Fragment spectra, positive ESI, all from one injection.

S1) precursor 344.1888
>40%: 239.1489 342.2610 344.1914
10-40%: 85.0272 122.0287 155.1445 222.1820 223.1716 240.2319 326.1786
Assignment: Ion formula C17H30NO4S+; adduct and structure open. This scan alone may not settle the call. tR 5.6 min.

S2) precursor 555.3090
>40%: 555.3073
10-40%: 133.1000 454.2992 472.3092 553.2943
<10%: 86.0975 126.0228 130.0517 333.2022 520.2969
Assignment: Fragments with one fitting formula: 86.0975 C5H12N+. No formula scored well. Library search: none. tR 5.6 min.

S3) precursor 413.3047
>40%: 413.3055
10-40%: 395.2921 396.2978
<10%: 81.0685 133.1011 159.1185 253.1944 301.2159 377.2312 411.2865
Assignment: Ion formula C27H41O3+; adduct and structure open. tR 5.6 min.

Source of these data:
Organism or sample type: Mus musculus
Mass spectrometer: maXis
Preparation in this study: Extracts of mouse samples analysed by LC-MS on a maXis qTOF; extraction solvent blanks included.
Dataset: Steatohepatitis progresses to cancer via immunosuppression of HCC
